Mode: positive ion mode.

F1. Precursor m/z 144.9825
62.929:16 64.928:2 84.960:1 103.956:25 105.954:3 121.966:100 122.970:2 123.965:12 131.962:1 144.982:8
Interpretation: Likely inorganic or metal-containing ion. Eluted at 264 s.

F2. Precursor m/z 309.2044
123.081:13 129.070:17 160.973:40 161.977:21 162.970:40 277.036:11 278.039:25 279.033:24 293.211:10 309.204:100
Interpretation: The ion is C16H30NaO4+. Another ion of the same compound would help confirm this. Much of the strong signal is not assigned to this ion. Eluted at 249 s.

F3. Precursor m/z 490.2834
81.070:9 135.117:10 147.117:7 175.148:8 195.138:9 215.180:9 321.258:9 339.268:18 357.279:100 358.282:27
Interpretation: The ion is C24H44NO7S+. Eluted at 257 s.

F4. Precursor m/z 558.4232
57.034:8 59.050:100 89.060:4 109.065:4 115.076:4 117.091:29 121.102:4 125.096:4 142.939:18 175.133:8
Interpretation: Likely PPG (9), CC(O)COC(C)COC(C)COC(C)COC(C)COC(C)COC(C)COC(C)COC(C)CO (C27H56O10, [M+NH4]+). Class: Organooxygen compounds. Eluted at 254 s.
Chance of each structure for C27H56O10 [M+NH4]+: PPG (9), CC(O)COC(C)COC(C)COC(C)COC(C)COC(C)COC(C)COC(C)COC(C)CO, p=88%; something else, p=12%
Peak formulas, by exact mass: 57.034 = C3H5O+; 59.050 = C3H7O+; 89.060 = C4H9O2+ (piece *COC(C)CO); 115.076 = C6H11O2+; 117.091 = C6H13O2+; 121.102 = C9H13+; 125.096 = C8H13O+; 175.133 = C9H19O3+

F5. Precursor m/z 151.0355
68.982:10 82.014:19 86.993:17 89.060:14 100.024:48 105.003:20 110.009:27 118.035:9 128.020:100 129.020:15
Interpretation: Likely magnesium adduct ion: MgC5H7N2O2+. Eluted at 247 s.

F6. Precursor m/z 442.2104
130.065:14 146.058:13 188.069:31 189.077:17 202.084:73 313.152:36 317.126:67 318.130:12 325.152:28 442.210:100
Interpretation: Likely formula C25H29N3O3 ([M+Na]+, ion C25H29N3NaO3+). Eluted at 252 s.
Peak formulas, by exact mass: 130.065 = C9H8N+; 146.058 = C7H9NNaO+; 188.069 = C9H11NNaO2+; 189.077 = C9H12NNaO2+•; 202.084 = C10H13NNaO2+; 313.152 = C16H22N2NaO3+ loss of C9H7N; 317.126 = C18H18N2NaO2+ loss of C7H11NO; 325.152 = C17H22N2NaO3+ loss of C8H7N; 442.210 = C25H29N3NaO3+ (precursor)

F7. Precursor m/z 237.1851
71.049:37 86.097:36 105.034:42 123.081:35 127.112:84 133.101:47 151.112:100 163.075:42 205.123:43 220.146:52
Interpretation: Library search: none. No formula scored well. By mass alone: 151.112 C10H15O+, 133.101 C10H13+, 127.112 C8H15O+, 123.081 C8H11O+, 86.097 C5H12N+, 71.049 C4H7O+. Possible markers: 86.097 (leucine or isoleucine immonium). Eluted at 265 s.

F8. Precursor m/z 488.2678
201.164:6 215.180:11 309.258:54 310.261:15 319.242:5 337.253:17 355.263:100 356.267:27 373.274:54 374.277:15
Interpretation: Likely formula C24H38O7S ([M+NH4]+, ion C24H42NO7S+). Eluted at 244 s.

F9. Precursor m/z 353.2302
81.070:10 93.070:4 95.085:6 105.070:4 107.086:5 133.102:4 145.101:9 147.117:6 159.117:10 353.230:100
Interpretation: Ion formula probably C18H34NaO5+. Eluted at 245 s.
Peak formulas, by exact mass: 81.070 = C6H9+; 93.070 = C7H9+; 95.085 = C7H11+; 105.070 = C8H9+; 107.086 = C8H11+; 133.102 = C10H13+; 145.101 = C11H13+; 147.117 = C11H15+; 159.117 = C12H15+ loss of C6H19NaO5; 353.230 = C18H34NaO5+ (precursor)

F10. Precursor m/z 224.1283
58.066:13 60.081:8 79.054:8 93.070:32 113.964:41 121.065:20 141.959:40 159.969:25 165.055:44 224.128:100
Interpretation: Ion formula probably C12H18NO3+. Eluted at 250 s.
Peak formulas, by exact mass: 58.066 = C3H8N+ loss of C9H10O3; 60.081 = C3H10N+ loss of C9H8O3; 79.054 = C6H7+ loss of C6H11NO3; 93.070 = C7H9+ loss of C5H9NO3; 121.065 = C8H9O+ loss of C4H9NO2; 165.055 = C9H9O3+ loss of C3H9N; 224.128 = C12H18NO3+ (precursor)

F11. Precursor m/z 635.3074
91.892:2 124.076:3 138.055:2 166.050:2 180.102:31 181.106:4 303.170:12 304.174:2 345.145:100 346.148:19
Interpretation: Likely formula C34H42N4O8 ([M+H]+, ion C34H43N4O8+). Class: Tetrapyrroles and derivatives. Eluted at 254 s.
Peak formulas, by exact mass: 180.102 = C10H14NO2+; 303.170 = C17H23N2O3+; 345.145 = C18H21N2O5+

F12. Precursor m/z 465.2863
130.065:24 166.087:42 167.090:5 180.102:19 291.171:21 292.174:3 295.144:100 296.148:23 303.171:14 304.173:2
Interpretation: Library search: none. Tentative formulas, best first: C27H37N4O3+ (score 0.26, explains 80%). By mass alone: 130.065 C9H8N+. Possible markers: 130.065 (indole methylene). Eluted at 253 s.

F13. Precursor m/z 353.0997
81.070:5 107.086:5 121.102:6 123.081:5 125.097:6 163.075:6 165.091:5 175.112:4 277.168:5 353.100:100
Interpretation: Ion formula probably C18H18NaO6+. Eluted at 267 s.
Chance of each structure for C18H18O6 [M+Na]+: Veratril, COc1ccc(C(=O)C(=O)c2ccc(OC)c(OC)c2)cc1OC, p=11%; COc1cc(O)c2c(c1)OC(c1ccc(OC)c(OC)c1)CC2=O, p=3%; 1,2-bis(2,5-dimethoxyphenyl)ethane-1,2-dione, COc1ccc(OC)c(C(=O)C(=O)c2cc(OC)ccc2OC)c1, p=3%; something else, p=83%
Peak formulas, by exact mass: 81.070 = C6H9+; 107.086 = C8H11+; 121.102 = C9H13+; 123.081 = C8H11O+; 125.097 = C8H13O+; 163.075 = C10H11O2+ loss of C8H7NaO4; 165.091 = C10H13O2+ loss of C8H5NaO4; 175.112 = C12H15O+ loss of C6H3NaO5; 353.100 = C18H18NaO6+ (precursor)

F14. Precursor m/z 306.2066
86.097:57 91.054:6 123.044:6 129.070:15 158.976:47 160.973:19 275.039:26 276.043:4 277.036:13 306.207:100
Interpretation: Likely formula C18H27NO3 ([M+H]+, ion C18H28NO3+). Eluted at 253 s.

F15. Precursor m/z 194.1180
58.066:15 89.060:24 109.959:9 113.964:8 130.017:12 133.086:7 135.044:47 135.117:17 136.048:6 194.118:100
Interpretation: Ion formula probably C11H16NO2+. Eluted at 266 s.
Chance of each structure for C11H16NO2 [M]+: (3-carboxyphenyl)methyl-trimethylazanium, C[N+](C)(C)Cc1cccc(C(=O)O)c1, p=29%; (4-carboxyphenyl)methyl-trimethylazanium, C[N+](C)(C)Cc1ccc(C(=O)O)cc1, p=5%; something else, p=66%
Peak formulas, by exact mass: 58.066 = C3H8N+ loss of C8H8O2; 135.044 = C8H7O2+ loss of C3H9N; 135.117 = C10H15+ loss of CHNO2; 194.118 = C11H16NO2+ (precursor)

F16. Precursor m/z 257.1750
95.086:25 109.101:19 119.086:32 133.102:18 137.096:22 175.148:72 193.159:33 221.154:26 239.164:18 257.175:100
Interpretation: Tentatively the lipid FA 14:2;O2 (C14H24O4, [M+H]+). Eluted at 258 s.
Peak formulas, by exact mass: 95.086 = C7H11+ loss of C7H14O4; 109.101 = C8H13+ loss of C6H12O4; 119.086 = C9H11+ loss of C5H14O4; 133.102 = C10H13+ loss of C4H12O4; 137.096 = C9H13O+ loss of C5H12O3; 175.148 = C13H19+ loss of CH6O4; 193.159 = C13H21O+ loss of CH2O2 + H2O; 221.154 = C14H21O2+ loss of 2 H2O; 239.164 = C14H23O3+ loss of H2O; 257.175 = C14H25O4+ (precursor)

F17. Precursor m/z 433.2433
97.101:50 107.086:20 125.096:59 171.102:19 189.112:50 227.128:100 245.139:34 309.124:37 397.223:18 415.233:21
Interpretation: Ion formula probably C21H37O9+. Eluted at 244 s.
Peak formulas, by exact mass: 97.101 = C7H13+; 107.086 = C8H11+; 125.096 = C8H13O+; 171.102 = C9H15O3+; 189.112 = C9H17O4+; 227.128 = C12H19O4+; 245.139 = C12H21O5+ loss of C9H16O4; 397.223 = C21H33O7+ loss of 2 H2O; 415.233 = C21H35O8+ loss of H2O

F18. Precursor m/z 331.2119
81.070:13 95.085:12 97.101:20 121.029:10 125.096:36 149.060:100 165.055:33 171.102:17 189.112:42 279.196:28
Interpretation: Likely formula C17H30O6 ([M+H]+, ion C17H31O6+). Eluted at 265 s.
Peak formulas, by exact mass: 81.070 = C6H9+; 95.085 = C7H11+; 97.101 = C7H13+; 121.029 = C7H5O2+; 125.096 = C8H13O+; 149.060 = C9H9O2+ loss of C8H22O4; 165.055 = C9H9O3+ loss of C8H22O3; 171.102 = C9H15O3+ loss of C8H16O3; 189.112 = C9H17O4+ loss of C8H14O2

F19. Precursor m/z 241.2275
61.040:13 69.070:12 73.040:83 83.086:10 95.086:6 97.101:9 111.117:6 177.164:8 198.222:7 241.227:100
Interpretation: Likely formula C14H28N2O ([M+H]+, ion C14H29N2O+). Eluted at 258 s.
Chance of each structure for C14H28N2O [M+H]+: 4-undecylimidazolidin-2-one, CCCCCCCCCCCC1CNC(=O)N1, p=8%; 5,5-dipentyl-1,3-diazinan-2-one, CCCCCC1(CCCCC)CNC(=O)NC1, p=7%; 4,5,6-tri(propan-2-yl)-1,3-diazepan-2-one, CC(C)C1CNC(=O)NC(C(C)C)C1C(C)C, p=4%; CCCCCC1(CCCCC)CCNC(=O)N1 (in silico), p=3%; something else, p=78%
Peak formulas, by exact mass: 69.070 = C5H9+ loss of C9H20N2O; 73.040 = C2H5N2O+ loss of C12H24; 83.086 = C6H11+ loss of C8H18N2O; 95.086 = C7H11+ loss of C7H18N2O; 97.101 = C7H13+ loss of C7H16N2O; 111.117 = C8H15+ loss of C6H14N2O; 177.164 = C13H21+ loss of CH8N2O; 198.222 = C13H28N+ loss of HNCO; 241.227 = C14H29N2O+ (precursor)

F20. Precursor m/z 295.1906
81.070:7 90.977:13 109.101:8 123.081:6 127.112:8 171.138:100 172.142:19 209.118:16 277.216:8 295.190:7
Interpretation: Likely formula C17H26O4 ([M+H]+, ion C17H27O4+). Eluted at 265 s.
Peak formulas, by exact mass: 81.070 = C6H9+; 109.101 = C8H13+ loss of C9H14O4; 123.081 = C8H11O+ loss of C9H16O3; 127.112 = C8H15O+ loss of C9H12O3; 171.138 = C10H19O2+ loss of C7H8O2; 209.118 = C12H17O3+ loss of C5H10O; 295.190 = C17H27O4+ (precursor)

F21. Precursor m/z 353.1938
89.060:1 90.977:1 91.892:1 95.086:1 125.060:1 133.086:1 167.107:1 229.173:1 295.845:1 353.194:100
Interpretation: Likely formula C17H30O6 ([M+Na]+, ion C17H30NaO6+). Class: Fatty Acyls. Another ion of the same compound would help confirm this. Eluted at 264 s.
Peak formulas, by exact mass: 89.060 = C4H9O2+; 95.086 = C7H11+; 125.060 = C7H9O2+; 133.086 = C6H13O3+; 167.107 = C10H15O2+ loss of C7H15NaO4; 353.194 = C17H30NaO6+ (precursor)

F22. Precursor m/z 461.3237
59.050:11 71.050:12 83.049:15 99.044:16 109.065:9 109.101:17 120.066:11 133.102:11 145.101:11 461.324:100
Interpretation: Tentatively CC(CCC(O)CCO)C1CCC2C3C(O)CC4CC(O)CCC4(C)C3CC(O)C12C or a related isomer (C26H46O5, [M+Na]+). Another ion of the same compound would help confirm this. Eluted at 251 s.
Peak formulas, by exact mass: 59.050 = C3H7O+; 71.050 = C4H7O+; 83.049 = C5H7O+; 99.044 = C5H7O2+; 109.065 = C7H9O+; 109.101 = C8H13+; 133.102 = C10H13+; 145.101 = C11H13+; 461.324 = C26H46NaO5+ (precursor)

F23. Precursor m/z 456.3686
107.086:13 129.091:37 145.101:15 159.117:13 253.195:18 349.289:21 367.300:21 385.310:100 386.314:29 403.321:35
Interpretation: Tentatively CC(O)C(O)CCC(C)C1CCC2C3C(O)CC4CC(O)CCC4(C)C3CC(O)C12C or a related isomer (C26H46O5, [M+NH4]+). Class: Steroids and steroid derivatives. Eluted at 251 s.
Chance of each structure for C26H46O5 [M+NH4]+: CC(O)C(O)CCC(C)C1CCC2C3C(O)CC4CC(O)CCC4(C)C3CC(O)C12C, p=22%; CC(CCC(O)CCO)C1CCC2C3C(O)CC4CC(O)CCC4(C)C3CC(O)C12C, p=13%; something else, p=65%
Peak formulas, by exact mass: 107.086 = C8H11+; 129.091 = C7H13O2+; 145.101 = C11H13+; 159.117 = C12H15+; 367.300 = C26H39O+ loss of H11NO4; 385.310 = C26H41O2+ loss of H9NO3; 403.321 = C26H43O3+ loss of 2 H2O + NH3

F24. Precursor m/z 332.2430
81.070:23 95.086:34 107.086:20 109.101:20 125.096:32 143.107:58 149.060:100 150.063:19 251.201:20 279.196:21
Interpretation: Tentatively 5-oxoheptadecanedioic acid, O=C(O)CCCCCCCCCCCC(=O)CCCC(=O)O or a related isomer (C17H30O5, [M+NH4]+). Class: Fatty Acyls. Eluted at 260 s.
Chance of each structure for C17H30O5 [M+NH4]+: 9-oxoheptadecanedioic acid, O=C(O)CCCCCCCC(=O)CCCCCCCC(=O)O, p=30%; 5-oxoheptadecanedioic acid, O=C(O)CCCCCCCCCCCC(=O)CCCC(=O)O, p=4%; 6-oxoheptadecanedioic acid, O=C(O)CCCCCCCCCCC(=O)CCCCC(=O)O, p=3%; something else, p=63%
Peak formulas, by exact mass: 81.070 = C6H9+; 95.086 = C7H11+; 107.086 = C8H11+; 109.101 = C8H13+; 125.096 = C8H13O+; 143.107 = C8H15O2+ loss of C9H19NO3; 149.060 = C9H9O2+ loss of C8H25NO3; 251.201 = C16H27O2+ loss of CH7NO3; 279.196 = C17H27O3+ loss of 2 H2O + NH3

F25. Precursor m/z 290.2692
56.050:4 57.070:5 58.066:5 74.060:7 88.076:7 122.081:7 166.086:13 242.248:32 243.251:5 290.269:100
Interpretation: Likely formula C16H35NO3 ([M+H]+, ion C16H36NO3+). Class: Organonitrogen compounds. Eluted at 265 s.
Chance of each structure for C16H35NO3 [M+H]+: N,N-bis(2-hydroxyethyl)dodecan-1-amine oxide, CCCCCCCCCCCC[N+]([O-])(CCO)CCO, p=49%; something else, p=51%
Peak formulas, by exact mass: 56.050 = C3H6N+; 57.070 = C4H9+; 58.066 = C3H8N+; 74.060 = C3H8NO+; 88.076 = C4H10NO+; 122.081 = C4H12NO3+ loss of C12H24; 242.248 = C15H32NO+ loss of CH4O2; 290.269 = C16H36NO3+ (precursor)

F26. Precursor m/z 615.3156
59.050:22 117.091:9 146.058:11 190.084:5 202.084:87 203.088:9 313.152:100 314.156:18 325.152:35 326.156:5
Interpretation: Tentatively Urobilinogen, CCC1=C(C)C(Cc2[nH]c(Cc3[nH]c(CC4NC(=O)C(C)=C4CC)c(C)c3CCC(=O)O)c(CCC(=O)O)c2C)NC1=O (C33H44N4O6, [M+Na]+). Class: Tetrapyrroles and derivatives. Eluted at 267 s.
Chance of each structure for C33H44N4O6 [M+Na]+: Urobilinogen, CCC1=C(C)C(Cc2[nH]c(Cc3[nH]c(CC4NC(=O)C(C)=C4CC)c(C)c3CCC(=O)O)c(CCC(=O)O)c2C)NC1=O, p=54%; CCC1=C(C)C(Cc2[nH]c(Cc3[nH]c(CC4NC(=O)C(CC)=C4C)c(C)c3CCC(=O)O)c(CCC(=O)O)c2C)NC1=O, p=16%; something else, p=30%
Peak formulas, by exact mass: 59.050 = C3H7O+; 117.091 = C6H13O2+; 146.058 = C7H9NNaO+; 190.084 = C9H13NNaO2+; 202.084 = C10H13NNaO2+

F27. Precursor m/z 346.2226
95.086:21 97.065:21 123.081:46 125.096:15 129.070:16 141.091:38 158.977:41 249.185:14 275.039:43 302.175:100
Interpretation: Likely formula C17H28O6 ([M+NH4]+, ion C17H32NO6+). This scan alone may not settle the call. Eluted at 242 s.
Peak formulas, by exact mass: 95.086 = C7H11+; 97.065 = C6H9O+; 123.081 = C8H11O+; 125.096 = C8H13O+; 129.070 = C10H9+; 141.091 = C8H13O2+; 249.185 = C16H25O2+ loss of CH7NO4

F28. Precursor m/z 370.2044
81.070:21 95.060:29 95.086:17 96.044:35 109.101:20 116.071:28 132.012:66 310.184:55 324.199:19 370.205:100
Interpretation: Likely formula C19H31NO4S ([M+H]+, ion C19H32NO4S+). This scan alone may not settle the call. Eluted at 260 s.
Peak formulas, by exact mass: 81.070 = C6H9+; 95.086 = C7H11+; 96.044 = C5H6NO+; 109.101 = C8H13+; 116.071 = C5H10NO2+; 132.012 = C4H6NO2S+; 310.184 = C17H28NO2S+ loss of C2H4O2; 324.199 = C18H30NO2S+ loss of CH2O2; 370.205 = C19H32NO4S+ (precursor)

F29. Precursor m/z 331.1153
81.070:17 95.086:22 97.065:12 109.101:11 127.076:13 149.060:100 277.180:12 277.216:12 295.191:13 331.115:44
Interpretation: Ion formula probably C16H20NaO6+. Eluted at 243 s.
Peak formulas, by exact mass: 81.070 = C6H9+; 95.086 = C7H11+; 97.065 = C6H9O+; 109.101 = C8H13+; 127.076 = C7H11O2+; 149.060 = C9H9O2+ loss of C7H11NaO4; 331.115 = C16H20NaO6+ (precursor)

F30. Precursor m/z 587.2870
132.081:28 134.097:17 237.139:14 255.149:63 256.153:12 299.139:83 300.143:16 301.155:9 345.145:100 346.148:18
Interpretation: Likely formula C33H38N4O6 ([M+H]+, ion C33H39N4O6+). Class: Tetrapyrroles and derivatives. Eluted at 249 s.
Peak formulas, by exact mass: 132.081 = C9H10N+; 134.097 = C9H12N+; 237.139 = C16H17N2+; 255.149 = C16H19N2O+; 299.139 = C17H19N2O3+; 301.155 = C17H21N2O3+; 345.145 = C18H21N2O5+

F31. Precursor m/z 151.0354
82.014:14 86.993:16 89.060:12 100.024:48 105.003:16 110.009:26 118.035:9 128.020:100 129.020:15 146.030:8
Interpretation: Likely magnesium adduct ion: MgC5H7N2O2+. Eluted at 268 s.

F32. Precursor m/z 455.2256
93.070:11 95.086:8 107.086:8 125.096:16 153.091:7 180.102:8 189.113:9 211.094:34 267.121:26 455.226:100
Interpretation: Ion formula probably C21H36NaO9+. Eluted at 241 s.
Peak formulas, by exact mass: 93.070 = C7H9+; 95.086 = C7H11+; 107.086 = C8H11+; 125.096 = C8H13O+; 153.091 = C9H13O2+; 189.113 = C9H17O4+; 211.094 = C9H16NaO4+; 267.121 = C12H20NaO5+ loss of C9H16O4; 455.226 = C21H36NaO9+ (precursor)

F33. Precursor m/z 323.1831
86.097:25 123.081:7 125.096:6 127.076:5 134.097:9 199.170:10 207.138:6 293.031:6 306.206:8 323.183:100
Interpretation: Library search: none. No formula scored well. By mass alone: 134.097 C9H12N+, 127.076 C7H11O2+, 125.096 C8H13O+, 123.081 C8H11O+, 86.097 C5H12N+. Possible markers: 86.097 (leucine or isoleucine immonium). Eluted at 243 s.

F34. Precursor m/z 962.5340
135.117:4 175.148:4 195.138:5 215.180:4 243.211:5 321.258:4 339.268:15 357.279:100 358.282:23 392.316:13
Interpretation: Likely CC(CCC(=O)O)C1CCC2C3CCC4CC(OS(=O)(=O)O)CCC4(C)C3CC(O)C12C or a close isomer (C24H40O7S, [2M+NH4]+). Class: Steroids and steroid derivatives. Another ion of the same compound would help confirm this. Eluted at 256 s.
Peak formulas, by exact mass: 175.148 = C13H19+; 195.138 = C12H19O2+; 215.180 = C16H23+; 243.211 = C18H27+; 321.258 = C24H33+; 339.268 = C24H35O+; 357.279 = C24H37O2+; 392.316 = C24H42NO3+

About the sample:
Organism: Homo sapiens
Acquired on: Q Exactive
Study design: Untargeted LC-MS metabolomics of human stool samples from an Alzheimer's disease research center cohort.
Run details: material: stool
Data set: U19 Stanford ADRC Samples
MassIVE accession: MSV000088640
